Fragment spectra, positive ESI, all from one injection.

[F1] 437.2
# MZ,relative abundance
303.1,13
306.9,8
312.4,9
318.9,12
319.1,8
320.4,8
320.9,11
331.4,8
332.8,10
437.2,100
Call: Ion formula probably C24H30NaO6+. This ion alone may not settle the call. tR 324 s.

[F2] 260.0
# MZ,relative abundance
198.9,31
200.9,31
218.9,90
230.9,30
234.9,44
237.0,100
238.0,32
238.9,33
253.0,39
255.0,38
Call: Likely inorganic or metal-containing ion. tR 304 s.

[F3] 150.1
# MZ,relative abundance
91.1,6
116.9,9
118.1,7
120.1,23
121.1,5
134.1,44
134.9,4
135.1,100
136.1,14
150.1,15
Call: Composition C10H16N+; not identified further. Class: Pyridines and derivatives. A better scan would help confirm this. tR 323 s.

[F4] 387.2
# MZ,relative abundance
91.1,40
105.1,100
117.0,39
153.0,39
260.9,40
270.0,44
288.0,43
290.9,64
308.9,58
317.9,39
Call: Ion formula probably C22H27O6+. A better scan would help confirm this. tR 311 s.

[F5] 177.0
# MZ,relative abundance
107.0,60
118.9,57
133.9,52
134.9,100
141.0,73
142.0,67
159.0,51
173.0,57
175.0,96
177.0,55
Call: Likely inorganic or metal-containing ion. tR 313 s.

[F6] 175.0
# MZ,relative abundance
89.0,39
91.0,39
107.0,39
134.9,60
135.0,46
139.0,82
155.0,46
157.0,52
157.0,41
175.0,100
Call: Likely inorganic or metal-containing ion. tR 308 s.

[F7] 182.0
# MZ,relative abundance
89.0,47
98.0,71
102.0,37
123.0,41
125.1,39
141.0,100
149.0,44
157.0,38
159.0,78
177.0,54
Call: Likely inorganic or metal-containing ion. tR 321 s.

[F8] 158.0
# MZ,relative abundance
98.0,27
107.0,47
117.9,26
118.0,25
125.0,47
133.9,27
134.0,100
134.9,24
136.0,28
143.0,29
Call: Likely inorganic or metal-containing ion. tR 314 s.

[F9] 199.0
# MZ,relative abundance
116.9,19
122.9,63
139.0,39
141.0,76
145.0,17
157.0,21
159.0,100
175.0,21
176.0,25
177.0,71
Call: Likely inorganic or metal-containing ion. tR 331 s.

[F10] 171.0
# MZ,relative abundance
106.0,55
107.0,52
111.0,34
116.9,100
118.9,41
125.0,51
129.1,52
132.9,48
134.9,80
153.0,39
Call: Likely inorganic or metal-containing ion. tR 319 s.

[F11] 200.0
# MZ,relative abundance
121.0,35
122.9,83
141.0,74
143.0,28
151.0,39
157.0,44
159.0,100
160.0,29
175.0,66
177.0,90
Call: Likely inorganic or metal-containing ion. tR 302 s.

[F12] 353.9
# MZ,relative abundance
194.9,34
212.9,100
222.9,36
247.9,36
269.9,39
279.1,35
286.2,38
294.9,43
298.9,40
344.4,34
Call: Likely inorganic or metal-containing ion. tR 309 s.

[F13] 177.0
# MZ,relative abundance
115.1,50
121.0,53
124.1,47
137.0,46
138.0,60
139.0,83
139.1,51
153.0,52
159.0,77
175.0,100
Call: Likely inorganic or metal-containing ion. tR 281 s.

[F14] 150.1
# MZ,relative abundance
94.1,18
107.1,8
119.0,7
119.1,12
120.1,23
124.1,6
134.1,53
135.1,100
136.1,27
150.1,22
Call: Composition C10H16N+; not identified further. Class: Pyridines and derivatives. A better scan would help confirm this. tR 290 s.

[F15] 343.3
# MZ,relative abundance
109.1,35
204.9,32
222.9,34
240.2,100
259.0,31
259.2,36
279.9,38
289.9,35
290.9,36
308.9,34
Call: Composition C19H39N2O3+; not identified further. A better scan would help confirm this. tR 305 s.

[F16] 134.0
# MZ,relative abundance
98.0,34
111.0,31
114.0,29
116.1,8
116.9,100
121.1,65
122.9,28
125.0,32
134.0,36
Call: Likely inorganic or metal-containing ion. tR 293 s.

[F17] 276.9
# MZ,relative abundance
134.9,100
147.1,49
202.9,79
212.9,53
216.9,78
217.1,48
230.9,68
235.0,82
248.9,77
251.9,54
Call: Likely inorganic or metal-containing ion. tR 311 s.

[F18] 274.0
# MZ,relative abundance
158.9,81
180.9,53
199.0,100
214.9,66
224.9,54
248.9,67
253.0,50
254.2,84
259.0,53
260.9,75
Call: Likely inorganic or metal-containing ion. tR 313 s.

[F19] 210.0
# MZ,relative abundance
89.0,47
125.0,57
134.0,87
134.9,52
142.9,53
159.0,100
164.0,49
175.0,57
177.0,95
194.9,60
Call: Likely inorganic or metal-containing ion. tR 298 s.

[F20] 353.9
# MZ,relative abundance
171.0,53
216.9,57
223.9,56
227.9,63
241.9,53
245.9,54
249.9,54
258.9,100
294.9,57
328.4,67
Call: Likely inorganic or metal-containing ion. tR 288 s.

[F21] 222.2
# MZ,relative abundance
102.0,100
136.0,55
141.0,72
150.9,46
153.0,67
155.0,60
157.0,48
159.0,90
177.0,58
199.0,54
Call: Ion formula probably C14H24NO+. tR 327 s.

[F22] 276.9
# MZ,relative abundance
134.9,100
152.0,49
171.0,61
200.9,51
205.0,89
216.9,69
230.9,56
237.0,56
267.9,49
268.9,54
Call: Likely inorganic or metal-containing ion. tR 287 s.

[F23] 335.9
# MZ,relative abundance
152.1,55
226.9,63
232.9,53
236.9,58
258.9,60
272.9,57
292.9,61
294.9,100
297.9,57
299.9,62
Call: Likely inorganic or metal-containing ion. tR 286 s.

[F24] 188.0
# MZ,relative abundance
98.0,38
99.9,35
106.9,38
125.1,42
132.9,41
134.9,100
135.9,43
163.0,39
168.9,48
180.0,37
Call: Likely inorganic or metal-containing ion. tR 286 s.

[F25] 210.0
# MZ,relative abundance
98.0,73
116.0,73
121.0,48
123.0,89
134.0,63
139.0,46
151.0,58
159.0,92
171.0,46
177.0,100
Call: Likely inorganic or metal-containing ion. tR 284 s.

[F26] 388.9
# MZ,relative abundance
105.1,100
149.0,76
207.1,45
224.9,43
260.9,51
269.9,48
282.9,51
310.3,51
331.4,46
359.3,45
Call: Likely inorganic or metal-containing ion. tR 312 s.

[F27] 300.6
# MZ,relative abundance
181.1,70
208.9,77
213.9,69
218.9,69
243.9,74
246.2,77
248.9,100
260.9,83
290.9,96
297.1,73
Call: Likely inorganic or metal-containing ion. tR 281 s.

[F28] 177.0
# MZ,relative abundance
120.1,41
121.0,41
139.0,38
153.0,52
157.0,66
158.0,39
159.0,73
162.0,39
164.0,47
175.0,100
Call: Likely inorganic or metal-containing ion. tR 282 s.

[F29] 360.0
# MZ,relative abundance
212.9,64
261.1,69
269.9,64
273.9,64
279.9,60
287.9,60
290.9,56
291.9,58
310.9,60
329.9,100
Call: Likely inorganic or metal-containing ion. tR 320 s.

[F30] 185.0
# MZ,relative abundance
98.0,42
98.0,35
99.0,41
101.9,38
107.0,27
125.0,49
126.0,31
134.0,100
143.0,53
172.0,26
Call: Likely inorganic or metal-containing ion. tR 285 s.

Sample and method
Organism: Homo sapiens
Instrument: maXis
Material: sputum
Method: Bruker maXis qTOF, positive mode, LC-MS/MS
Clinical group: cystic fibrosis
Extract: ethyl acetate then methanol
Title: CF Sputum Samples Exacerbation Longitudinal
Tags: cystic fibrosis, sputum
Accession: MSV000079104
